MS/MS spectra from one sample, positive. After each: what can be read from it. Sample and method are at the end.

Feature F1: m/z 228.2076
85.0650 <0.06> <C5H9O+ loss of C7H17N3>
86.0967 <0.11> <C5H12N+ loss of C7H14N2O>
87.1000 <0.05>
116.0708 <0.21>
128.9510 <0.05>
146.9622 <0.06>
147.1169 <0.05>
156.1387 <0.93> <C9H18NO+ loss of C3H8N2>
163.9410 <0.18>
163.9646 <0.07>
181.9515 <0.12>
183.1494 <1.00> <C10H19N2O+ loss of C2H7N>
186.9562 <0.08>
211.1086 <0.08>
Interpretation: Tentative composition C12H26N3O+. This spectrum alone may not be enough to confirm it. tR 2.9 min.

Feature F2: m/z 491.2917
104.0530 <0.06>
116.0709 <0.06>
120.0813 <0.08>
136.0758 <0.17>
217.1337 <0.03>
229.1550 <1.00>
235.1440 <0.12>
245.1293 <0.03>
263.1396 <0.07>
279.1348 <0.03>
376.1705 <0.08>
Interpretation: Low-mass fragments fit 136.0758 C8H10NO+, 120.0813 C8H10N+, 116.0709 C5H10NO2+. Commonly read as 136.0758 (tyrosine immonium), though other structures fit. Candidate ion formulas, none certain: C30H39N2O4+, score 0.19. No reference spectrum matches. tR 2.7 min.

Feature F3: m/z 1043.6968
84.0447 <0.09> <C4H6NO+>
86.0966 <0.71> <C5H12N+>
91.9061 <0.06>
102.0552 <0.17> <C4H8NO2+>
123.8937 <0.03>
130.0504 <0.04>
185.1656 <0.07> <C10H21N2O+>
195.1750 <0.05> <C13H23O+>
199.1806 <0.27> <C11H23N2O+>
201.1242 <0.11> <C9H17N2O3+>
212.2009 <0.22> <C13H26NO+>
213.1605 <0.06> <C11H21N2O2+>
227.1755 <0.32> <C12H23N2O2+>
245.1871 <0.08> <C12H25N2O3+>
285.7245 <0.04>
288.8888 <0.04>
296.1966 <0.05> <C15H26N3O3+>
314.2331 <0.19>
324.2181 <0.06>
328.1870 <0.14> <C15H26N3O5+>
342.2286 <1.00>
360.2147 <0.05> <C17H26N7O2+>
437.3024 <0.05>
441.2715 <0.29>
455.3128 <0.55>
554.3575 <0.06>
568.3961 <0.42>
605.5536 <0.03>
638.6803 <0.04>
649.4511 <0.04>
667.4639 <0.21>
685.4477 <0.30>
Interpretation: C51H95N8O14+; most likely C51H91N7O14 as [M+NH4]+. No structure assigned. tR 5.4 min.
Candidates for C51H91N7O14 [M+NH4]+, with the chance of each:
  CC(C)CCCCCCCC(O)CC(=O)NC(CCC(=O)O)C(=O)NC(CC(C)C)C(=O)NC(CC(C)C)C(=O)NC(C(=O)NC(CC(=O)O)C(=O)NC(CC(C)C)C(=O)NC(CC(C)C)C(=O)O)C(C)C: 48%
  not listed: 52%

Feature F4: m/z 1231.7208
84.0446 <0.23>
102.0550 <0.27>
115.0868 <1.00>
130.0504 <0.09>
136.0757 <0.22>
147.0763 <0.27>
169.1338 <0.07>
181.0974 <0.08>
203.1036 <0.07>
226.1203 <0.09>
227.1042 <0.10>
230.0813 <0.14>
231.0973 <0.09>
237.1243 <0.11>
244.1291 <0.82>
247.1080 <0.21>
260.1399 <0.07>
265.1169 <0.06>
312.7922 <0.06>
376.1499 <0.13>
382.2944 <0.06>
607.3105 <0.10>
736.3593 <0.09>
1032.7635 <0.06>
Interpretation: Low-mass fragments fit 169.1338 C9H17N2O+, 147.0763 C5H11N2O3+, 136.0757 C8H10NO+, 130.0504 C5H8NO3+, 115.0868 C5H11N2O+, 102.0550 C4H8NO2+, 84.0446 C4H6NO+. Commonly read as 136.0757 (tyrosine immonium), 84.0446 (glutamate or glutamine fragment), though other structures fit. No formula scored well. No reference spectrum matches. tR 5.0 min.

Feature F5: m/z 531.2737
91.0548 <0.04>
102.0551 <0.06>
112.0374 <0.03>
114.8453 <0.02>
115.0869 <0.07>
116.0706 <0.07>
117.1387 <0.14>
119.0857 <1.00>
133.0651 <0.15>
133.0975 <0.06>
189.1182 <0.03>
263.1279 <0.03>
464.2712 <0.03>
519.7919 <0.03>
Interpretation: Candidate ion formulas, none certain: C25H43N2O8S+, score 0.65. If C25H43N2O8S+: peaks explained: 133.0975 C5H13N2O2+, 133.0651 C9H9O+, 119.0857 C9H11+, 117.1387 C6H17N2+, 116.0706 C5H10NO2+, 115.0869 C5H11N2O+, 102.0551 C4H8NO2+. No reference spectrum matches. tR 4.9 min.

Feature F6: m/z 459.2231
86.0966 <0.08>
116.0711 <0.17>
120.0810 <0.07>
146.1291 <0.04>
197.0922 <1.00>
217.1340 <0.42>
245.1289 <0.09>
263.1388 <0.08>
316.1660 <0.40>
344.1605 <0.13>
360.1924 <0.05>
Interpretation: Low-mass fragments fit 120.0810 C8H10N+, 116.0711 C5H10NO2+, 86.0966 C5H12N+. No formula scored well. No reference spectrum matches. tR 2.6 min.

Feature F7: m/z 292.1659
81.0335 <0.03>
83.0495 <0.12> <C5H7O+>
86.0967 <0.22> <C5H12N+>
115.0213 <0.13>
116.0707 <0.34> <C5H10NO2+ loss of C10H12N2O>
117.0743 <0.15>
120.0812 <0.09> <C8H10N+ loss of C7H12N2O3>
121.0847 <0.06>
130.0653 <0.26> <C9H8N+ loss of C6H14N2O3>
130.0866 <0.11> <C6H12NO2+ loss of C9H10N2O>
132.0817 <0.04>
132.1023 <0.07> <C6H14NO2+ loss of C9H8N2O>
146.0605 <0.08> <C9H8NO+ loss of C6H14N2O2>
159.0920 <0.51> <C10H11N2+ loss of C5H11NO3>
170.0606 <0.05>
187.0860 <0.16> <C11H11N2O+ loss of C4H11NO2>
188.0711 <0.69> <C11H10NO2+ loss of C4H12N2O>
201.1023 <1.00> <C12H13N2O+ loss of C3H9NO2>
205.0975 <0.39> <C11H13N2O2+ loss of C4H9NO>
228.1057 <0.19>
229.0976 <0.32> <C13H13N2O2+ loss of C2H9NO>
246.1141 <0.07>
247.1083 <0.62> <C13H15N2O3+ loss of C2H7N>
274.1098 <0.14>
Interpretation: C15H22N3O3+; most likely C15H18N2O3 as [M+NH4]+. No structure assigned. Likely class: Carboxylic acids and derivatives. tR 2.5 min.
Candidates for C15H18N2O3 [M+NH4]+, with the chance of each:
  3-(1H-indol-3-yl)-2-(2-methylpropanamido)propanoic acid, CC(C)C(=O)NC(Cc1c[nH]c2ccccc12)C(=O)O: 13%
  ethyl (2S)-2-acetamido-3-(1H-indol-3-yl)propanoate, CCOC(=O)C(Cc1c[nH]c2ccccc12)NC(C)=O: 7%
  C4:0 N-Acyl Tryptophan, CCCC(=O)NC(Cc1c[nH]c2ccccc12)C(=O)O (in silico): 6%
  not listed: 74%

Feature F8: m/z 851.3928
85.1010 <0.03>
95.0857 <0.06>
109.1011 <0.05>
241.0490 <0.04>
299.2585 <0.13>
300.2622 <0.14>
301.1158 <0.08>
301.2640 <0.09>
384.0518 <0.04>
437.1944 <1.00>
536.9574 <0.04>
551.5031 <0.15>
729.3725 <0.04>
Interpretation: Low-mass fragments fit 109.1011 C8H13+, 95.0857 C7H11+. No formula scored well. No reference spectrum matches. tR 4.9 min.

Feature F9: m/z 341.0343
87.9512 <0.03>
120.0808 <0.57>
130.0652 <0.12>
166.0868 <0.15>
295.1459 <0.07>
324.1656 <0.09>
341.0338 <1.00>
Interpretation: Low-mass fragments fit 130.0652 C9H8N+, 120.0808 C8H10N+. Commonly read as 130.0652 (indole methylene), 120.0808 (phenylalanine immonium), though other structures fit. No formula scored well. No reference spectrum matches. tR 2.9 min.

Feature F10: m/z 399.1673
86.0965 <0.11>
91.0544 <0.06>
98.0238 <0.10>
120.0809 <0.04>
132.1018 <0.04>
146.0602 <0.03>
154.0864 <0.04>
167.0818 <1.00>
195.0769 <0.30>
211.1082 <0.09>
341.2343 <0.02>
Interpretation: Low-mass fragments fit 167.0818 C8H11N2O2+, 98.0238 C4H4NO2+, 91.0544 C7H7+, 86.0965 C5H12N+. Candidate ion formulas, none certain: C20H23N4O5+, score 0.43. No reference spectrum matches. tR 2.6 min.

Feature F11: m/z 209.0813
84.9599 <0.51>
85.9632 <0.09>
91.0542 <0.05> <C7H7+ loss of C4H6O4>
93.0699 <0.04> <C7H9+ loss of C4H4O4>
95.0488 <0.02>
102.9703 <0.10>
103.0542 <0.06> <C8H7+ loss of C3H6O4>
105.0701 <0.16> <C8H9+ loss of C3H4O4>
108.0569 <0.02>
119.0858 <0.09> <C9H11+ loss of C2H2O4>
121.0648 <0.03> <C8H9O+ loss of C3H4O3>
122.0728 <0.02>
123.0441 <0.36> <C7H7O2+ loss of C4H6O2>
123.0804 <0.06> <C8H11O+ loss of C3H2O3>
125.9862 <0.06>
126.9896 <0.05>
131.0491 <0.03> <C9H7O+ loss of C2H6O3>
132.0569 <0.02>
133.0650 <0.12> <C9H9O+ loss of C2H4O3>
135.0441 <0.04> <C8H7O2+ loss of C3H6O2>
135.0805 <0.16> <C9H11O+ loss of C2H2O3>
137.0965 <0.04> <C9H13O+ loss of C2O3>
143.9971 <0.13>
145.0011 <0.08>
147.0806 <0.03> <C10H11O+ loss of CH2O3>
149.0599 <0.13> <C9H9O2+ loss of C2H4O2>
150.0674 <0.04>
159.0443 <0.08> <C10H7O2+ loss of CH6O2>
162.0065 <0.02>
163.0754 <0.25> <C10H11O2+ loss of CH2O2>
165.0909 <0.08> <C10H13O2+ loss of CO2>
167.0703 <0.04> <C9H11O3+ loss of C2H2O>
177.0548 <0.08> <C10H9O3+ loss of CH4O>
181.0978 <0.03>
191.0704 <0.30> <C11H11O3+ loss of H2O>
209.0809 <1.00> <precursor>
Interpretation: C11H13O4+; most likely C11H12O4 as [M+H]+. No structure assigned. tR 2.7 min.

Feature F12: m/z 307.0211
86.9900 <0.07> <C3H3OS+>
105.0006 <0.03> <C3H5O2S+>
141.9783 <0.05> <C5H4NS2+ loss of C8H7NO3>
203.0274 <0.37> <C10H7N2OS+ loss of C3H4O2S>
219.9888 <0.79> <C10H6NOS2+ loss of C3H5NO2>
229.0432 <0.08> <C12H9N2OS+ loss of CH2O2S>
261.0153 <0.59> <C12H9N2OS2+ loss of CH2O2>
263.0314 <0.04> <C12H11N2OS2+ loss of CO2>
307.0208 <1.00> <precursor>
Interpretation: Tentatively O=C(O)C1CSC(c2csc(-c3ccccc3O)n2)=N1 (C13H10N2O3S2, [M+H]+). Likely class: Carboxylic acids and derivatives. tR 3.9 min.
Candidates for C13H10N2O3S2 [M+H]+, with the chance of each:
  O=C(O)C1CSC(c2csc(-c3ccccc3O)n2)=N1: 55%
  C=COc1ccc2nc(C3=NC(C(=O)O)CS3)sc2c1: 6%
  O=C(O)C1CSC(C=Cc2nc3ccc(O)cc3s2)=N1: 3%
  not listed: 36%

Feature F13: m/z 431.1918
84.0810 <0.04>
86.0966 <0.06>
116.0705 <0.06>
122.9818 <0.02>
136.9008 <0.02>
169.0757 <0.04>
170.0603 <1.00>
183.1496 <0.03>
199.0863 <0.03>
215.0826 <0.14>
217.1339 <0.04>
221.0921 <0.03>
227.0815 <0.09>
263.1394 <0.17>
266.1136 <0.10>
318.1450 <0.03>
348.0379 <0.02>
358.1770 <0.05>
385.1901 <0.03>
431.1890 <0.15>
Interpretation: Low-mass fragments fit 116.0705 C5H10NO2+, 86.0966 C5H12N+. No formula scored well. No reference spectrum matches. tR 2.5 min.

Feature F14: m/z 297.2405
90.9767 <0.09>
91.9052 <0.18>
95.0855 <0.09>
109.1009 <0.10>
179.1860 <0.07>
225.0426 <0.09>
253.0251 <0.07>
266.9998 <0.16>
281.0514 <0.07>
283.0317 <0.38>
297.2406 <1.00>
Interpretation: Low-mass fragments fit 109.1009 C8H13+, 95.0855 C7H11+. No formula scored well. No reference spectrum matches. tR 5.5 min.

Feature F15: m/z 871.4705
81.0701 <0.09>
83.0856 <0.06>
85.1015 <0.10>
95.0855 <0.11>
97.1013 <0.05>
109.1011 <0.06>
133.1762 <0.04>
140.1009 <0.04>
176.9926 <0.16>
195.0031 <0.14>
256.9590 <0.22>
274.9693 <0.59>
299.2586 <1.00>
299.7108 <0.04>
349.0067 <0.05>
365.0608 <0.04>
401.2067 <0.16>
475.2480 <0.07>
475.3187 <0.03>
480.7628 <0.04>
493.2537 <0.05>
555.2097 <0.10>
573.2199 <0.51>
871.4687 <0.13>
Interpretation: Low-mass fragments fit 109.1011 C8H13+, 97.1013 C7H13+, 95.0855 C7H11+, 85.1015 C6H13+, 83.0856 C6H11+, 81.0701 C6H9+. No formula scored well. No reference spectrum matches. tR 5.2 min.

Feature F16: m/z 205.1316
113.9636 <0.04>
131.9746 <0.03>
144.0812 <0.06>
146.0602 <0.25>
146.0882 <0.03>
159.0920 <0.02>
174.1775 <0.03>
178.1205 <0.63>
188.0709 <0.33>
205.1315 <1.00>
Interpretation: Tentative composition C10H18N2NaO+. tR 2.9 min.

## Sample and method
Source: Bacillus subtilis
MS platform: Q Exactive
Preparation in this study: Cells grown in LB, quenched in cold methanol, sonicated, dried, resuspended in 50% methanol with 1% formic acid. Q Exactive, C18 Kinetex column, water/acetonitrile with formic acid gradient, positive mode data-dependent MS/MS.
Project: Bacillus-Fungus interaction IV
Tags: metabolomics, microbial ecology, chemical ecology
